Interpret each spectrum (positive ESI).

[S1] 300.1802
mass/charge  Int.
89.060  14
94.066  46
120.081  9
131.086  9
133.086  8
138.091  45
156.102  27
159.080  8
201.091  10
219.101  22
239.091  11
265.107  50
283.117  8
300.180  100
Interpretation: Peaks explained: 138.091 C8H12NO+, 94.066 C6H8N+. Composition C15H26NO5+; not identified further. Retention 148 s.

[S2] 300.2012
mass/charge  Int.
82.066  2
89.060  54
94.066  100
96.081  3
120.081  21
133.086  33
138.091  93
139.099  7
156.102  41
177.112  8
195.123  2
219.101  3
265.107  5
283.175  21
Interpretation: Neutral losses: NH3 to 283.175. Ion formula probably C12H30NO7+. Another ion of the same compound would help confirm this. Retention 164 s.

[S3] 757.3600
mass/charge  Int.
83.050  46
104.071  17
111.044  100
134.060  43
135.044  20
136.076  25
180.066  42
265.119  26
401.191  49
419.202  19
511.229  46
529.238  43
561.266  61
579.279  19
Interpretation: Small ions: 134.060 C8H8NO+, 111.044 C6H7O2+, 83.050 C5H7O+. Retention 159 s.

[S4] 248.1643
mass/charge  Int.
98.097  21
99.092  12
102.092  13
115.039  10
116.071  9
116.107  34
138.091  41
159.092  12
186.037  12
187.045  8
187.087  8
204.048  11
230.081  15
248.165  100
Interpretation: Peaks explained: 138.091 C8H12NO+, 116.107 C6H14NO+, 116.071 C5H10NO2+, 102.092 C5H12NO+, 98.097 C6H12N+. C15H22NO2+; most likely C15H21NO2 as [M+H]+. No structure assigned. Retention 158 s.

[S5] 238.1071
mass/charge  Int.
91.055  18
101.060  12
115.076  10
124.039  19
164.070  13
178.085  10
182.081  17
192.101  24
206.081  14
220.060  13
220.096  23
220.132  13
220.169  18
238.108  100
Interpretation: Neutral losses: CH4O to 206.081, CH2O2 to 192.101. Main product ions: 124.039 C6H6NO2+, 91.055 C7H7+. Composition C12H16NO4+; not identified further. Retention 121 s.

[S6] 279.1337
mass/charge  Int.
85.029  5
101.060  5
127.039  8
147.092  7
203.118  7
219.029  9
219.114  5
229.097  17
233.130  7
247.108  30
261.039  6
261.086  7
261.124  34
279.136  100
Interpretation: Neutral losses: H2O to 261.124, CH4O to 247.108, CH2O2 to 233.130, C5H8O4 to 147.092. Fragment formulas: 261.124 C14H17N2O3+, 247.108 C13H15N2O3+. C14H19N2O4+; most likely C14H18N2O4 as [M+H]+. No structure assigned. Retention 145 s.

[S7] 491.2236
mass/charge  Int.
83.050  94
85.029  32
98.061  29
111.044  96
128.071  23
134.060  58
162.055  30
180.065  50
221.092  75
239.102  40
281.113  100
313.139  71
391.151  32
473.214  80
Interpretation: Neutral losses: H2O to 473.214. Small ions: 134.060 C8H8NO+, 111.044 C6H7O2+, 83.050 C5H7O+. Retention 144 s.

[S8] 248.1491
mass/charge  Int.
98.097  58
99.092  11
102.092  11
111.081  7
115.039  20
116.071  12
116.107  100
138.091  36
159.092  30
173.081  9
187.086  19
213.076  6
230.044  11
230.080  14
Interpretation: Neutral losses: C5H8O4 to 116.107, C6H10O4 to 102.092. Main product ions: 116.107 C6H14NO+, 98.097 C6H12N+. Ion formula probably C11H22NO5+. Retention 146 s.

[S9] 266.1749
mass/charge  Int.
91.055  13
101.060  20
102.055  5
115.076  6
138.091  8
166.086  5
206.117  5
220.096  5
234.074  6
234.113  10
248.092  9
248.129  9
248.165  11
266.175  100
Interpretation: Neutral losses: H2O to 248.165. Main product ions: 248.165 C15H22NO2+, 166.086 C9H12NO2+, 138.091 C8H12NO+, 115.076 C6H11O2+, 101.060 C5H9O2+, 91.055 C7H7+. C15H24NO3+; most likely C15H23NO3 as [M+H]+. No structure assigned. Retention 165 s.

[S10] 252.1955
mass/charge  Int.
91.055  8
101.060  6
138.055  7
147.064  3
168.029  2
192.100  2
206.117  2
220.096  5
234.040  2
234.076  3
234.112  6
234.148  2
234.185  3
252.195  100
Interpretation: Small ions: 138.055 C7H8NO2+, 101.060 C5H9O2+, 91.055 C7H7+. Retention 140 s.

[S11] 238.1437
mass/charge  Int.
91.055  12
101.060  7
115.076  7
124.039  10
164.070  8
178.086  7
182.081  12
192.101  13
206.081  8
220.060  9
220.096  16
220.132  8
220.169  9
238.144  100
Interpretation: Neutral losses: C4H8 to 182.081. Ion formula probably C13H20NO3+. Retention 122 s.

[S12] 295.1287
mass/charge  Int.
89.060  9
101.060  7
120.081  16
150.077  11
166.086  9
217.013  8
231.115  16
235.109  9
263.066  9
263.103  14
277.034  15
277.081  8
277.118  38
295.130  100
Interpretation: Neutral losses: H2O to 277.118, CH4O to 263.103, C2H4O2 to 235.109, C5H7NO3 to 166.086. Fragments: 277.118 C14H17N2O4+, 263.103 C13H15N2O4+, 150.077 C5H12NO4+, 120.081 C8H10N+. C14H19N2O5+; most likely C14H18N2O5 as [M+H]+. No structure assigned. Retention 153 s.

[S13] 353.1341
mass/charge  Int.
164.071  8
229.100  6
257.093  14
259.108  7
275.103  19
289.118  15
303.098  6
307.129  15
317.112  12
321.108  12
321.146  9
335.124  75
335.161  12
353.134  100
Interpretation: Neutral losses: H2O to 335.124, CH2O2 to 307.129, CH2O2 + H2O to 289.118. Peaks explained: 307.129 C15H19N2O5+, 303.098 C15H15N2O5+, 275.103 C14H15N2O4+, 259.108 C14H15N2O3+, 257.093 C14H13N2O3+, 164.071 C9H10NO2+. C16H21N2O7+; most likely C16H20N2O7 as [M+H]+. No structure assigned. Retention 168 s.

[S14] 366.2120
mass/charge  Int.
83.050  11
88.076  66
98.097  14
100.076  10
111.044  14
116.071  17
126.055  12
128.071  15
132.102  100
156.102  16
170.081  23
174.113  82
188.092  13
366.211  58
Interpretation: Ranked ion formulas (unconfirmed): C16H32NO8+, score 0.84. Under C16H32NO8+: peaks explained: 174.113 C8H16NO3+, 170.081 C8H12NO3+. Retention 133 s.

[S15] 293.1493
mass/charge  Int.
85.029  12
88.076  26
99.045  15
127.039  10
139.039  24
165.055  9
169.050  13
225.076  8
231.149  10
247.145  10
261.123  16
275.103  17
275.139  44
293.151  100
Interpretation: Neutral losses: H2O to 275.139, CH4O to 261.123, CH2O2 to 247.145. Peaks explained: 275.139 C15H19N2O3+, 88.076 C4H10NO+. Ion formula probably C15H21N2O4+. Retention 167 s.

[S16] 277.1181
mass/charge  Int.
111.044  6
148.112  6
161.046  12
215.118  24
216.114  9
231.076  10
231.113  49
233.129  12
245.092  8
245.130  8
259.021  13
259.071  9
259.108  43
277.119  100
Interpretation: Neutral losses: H2O to 259.108, CO2 to 233.129, CH2O2 to 231.113, C2H6O to 231.076. Main product ions: 259.108 C14H15N2O3+, 231.113 C13H15N2O2+. C14H17N2O4+; most likely C14H16N2O4 as [M+H]+. No structure assigned. Retention 145 s.

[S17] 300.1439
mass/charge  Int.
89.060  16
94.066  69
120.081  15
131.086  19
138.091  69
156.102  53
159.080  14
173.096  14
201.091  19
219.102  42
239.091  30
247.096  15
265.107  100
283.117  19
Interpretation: Neutral losses: NH3 to 283.117, H2O + NH3 to 265.107, C6H10O5 to 138.091, C6H12O6 to 120.081. Peaks explained: 239.091 C12H15O5+, 219.102 C13H15O3+, 201.091 C13H13O2+, 156.102 C8H14NO2+. Composition C14H22NO6+; not identified further. Retention 143 s.

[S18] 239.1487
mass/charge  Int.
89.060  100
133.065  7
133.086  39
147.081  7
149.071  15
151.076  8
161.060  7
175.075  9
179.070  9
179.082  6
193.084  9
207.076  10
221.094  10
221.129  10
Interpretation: Ranked ion formulas (unconfirmed): C10H23O6+, score 0.58. Top candidate: [M+H]+ of C10H22O6. Under C10H23O6+: fragment formulas: 151.076 C9H11O2+, 133.086 C6H13O3+, 89.060 C4H9O2+. Retention 150 s.

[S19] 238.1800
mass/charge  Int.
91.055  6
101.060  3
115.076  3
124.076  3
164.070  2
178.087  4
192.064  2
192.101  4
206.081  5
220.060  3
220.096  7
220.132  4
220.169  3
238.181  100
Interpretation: Ion formula probably C14H24NO2+. Retention 135 s.

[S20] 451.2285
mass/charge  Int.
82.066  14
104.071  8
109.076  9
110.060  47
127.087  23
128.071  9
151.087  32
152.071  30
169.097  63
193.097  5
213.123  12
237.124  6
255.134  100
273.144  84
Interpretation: Small ions: 151.087 C8H11N2O+, 127.087 C6H11N2O+, 110.060 C6H8NO+. Retention 167 s.

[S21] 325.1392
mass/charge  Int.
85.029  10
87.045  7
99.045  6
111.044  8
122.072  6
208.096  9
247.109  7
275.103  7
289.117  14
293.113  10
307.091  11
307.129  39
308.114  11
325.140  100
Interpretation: Neutral losses: NH3 to 308.114, H2O to 307.129, CH4O to 293.113. Fragments: 308.114 C15H18NO6+, 307.129 C15H19N2O5+, 293.113 C14H17N2O5+, 85.029 C4H5O2+. Ion formula probably C15H21N2O6+. Retention 122 s.

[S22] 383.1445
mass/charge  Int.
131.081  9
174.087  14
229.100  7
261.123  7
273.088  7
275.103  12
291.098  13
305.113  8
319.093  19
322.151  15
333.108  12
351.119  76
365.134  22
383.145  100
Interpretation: Neutral losses: H2O to 365.134, CH4O to 351.119. Main product ions: 351.119 C16H19N2O7+, 319.093 C15H15N2O6+. C17H23N2O8+; most likely C17H22N2O8 as [M+H]+. No structure assigned. Retention 165 s.

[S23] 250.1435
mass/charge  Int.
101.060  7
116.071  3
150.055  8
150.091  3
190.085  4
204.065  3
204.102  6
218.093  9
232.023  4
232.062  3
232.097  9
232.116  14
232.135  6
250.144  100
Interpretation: Neutral losses: H2O to 232.135, C2H6O to 204.102. Fragment formulas: 232.135 C14H18NO2+, 150.055 C8H8NO2+, 101.060 C5H9O2+. Ion formula probably C14H20NO3+. Retention 141 s.

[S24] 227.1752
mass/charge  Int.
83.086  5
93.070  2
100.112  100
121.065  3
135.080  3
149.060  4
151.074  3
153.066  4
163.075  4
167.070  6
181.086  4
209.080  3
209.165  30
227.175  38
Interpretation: Neutral losses: H2O to 209.165. Tentatively 1,8-diazacyclotetradecane-2,7-dione, O=C1CCCCC(=O)NCCCCCCN1 (C12H22N2O2, [M+H]+). Retention 166 s.
Ranked candidates for C12H22N2O2 [M+H]+: 0.60 1,8-diazacyclotetradecane-2,7-dione, O=C1CCCCC(=O)NCCCCCCN1; 0.40 something else

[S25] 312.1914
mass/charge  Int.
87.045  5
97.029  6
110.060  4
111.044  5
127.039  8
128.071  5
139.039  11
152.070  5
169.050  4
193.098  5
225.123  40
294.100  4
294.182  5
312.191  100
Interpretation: Neutral losses: H2O to 294.182. Small ions: 139.039 C7H7O3+, 127.039 C6H7O3+, 97.029 C5H5O2+. Retention 126 s.

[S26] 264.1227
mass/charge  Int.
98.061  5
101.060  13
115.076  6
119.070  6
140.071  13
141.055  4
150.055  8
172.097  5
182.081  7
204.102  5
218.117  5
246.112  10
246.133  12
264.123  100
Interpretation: Neutral losses: H2O to 246.112, CH2O2 to 218.117, C2H4O2 to 204.102. C14H18NO4+; most likely C14H17NO4 as [M+H]+. No structure assigned. Retention 147 s.

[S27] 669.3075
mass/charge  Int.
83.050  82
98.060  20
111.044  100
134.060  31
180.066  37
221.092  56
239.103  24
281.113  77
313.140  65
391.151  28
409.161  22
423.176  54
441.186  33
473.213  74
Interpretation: Small ions: 134.060 C8H8NO+, 111.044 C6H7O2+, 83.050 C5H7O+. Retention 143 s.

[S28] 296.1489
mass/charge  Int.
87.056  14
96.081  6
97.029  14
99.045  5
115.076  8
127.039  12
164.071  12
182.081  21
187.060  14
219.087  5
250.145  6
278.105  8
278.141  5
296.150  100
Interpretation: Neutral losses: CH2O2 to 250.145. Assigned ions: 187.060 C8H11O5+, 182.081 C9H12NO3+, 127.039 C6H7O3+, 97.029 C5H5O2+. C15H22NO5+; most likely C15H21NO5 as [M+H]+. No structure assigned. Retention 134 s.

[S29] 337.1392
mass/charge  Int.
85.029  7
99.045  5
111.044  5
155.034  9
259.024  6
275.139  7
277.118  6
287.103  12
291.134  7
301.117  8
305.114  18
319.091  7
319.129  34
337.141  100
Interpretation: Neutral losses: H2O to 319.129, CH4O to 305.114, CH2O2 to 291.134, C2H4O2 to 277.118. Main product ions: 319.129 C16H19N2O5+, 305.114 C15H17N2O5+, 291.134 C15H19N2O4+, 287.103 C15H15N2O4+, 155.034 C7H7O4+, 85.029 C4H5O2+. Ion formula probably C16H21N2O6+. Retention 139 s.

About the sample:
Source given for the study: environmental samples
Instrument: Q Exactive
Preparation in this study: Seawater dissolved organic matter extracted on PPL solid-phase cartridges; analysed by LC-MS/MS on a Q Exactive.
Sample metadata: material: seawater dissolved organic matter (PPL extract); setting: coastal survey (MBHUI); extract: PPL solid phase extraction
Data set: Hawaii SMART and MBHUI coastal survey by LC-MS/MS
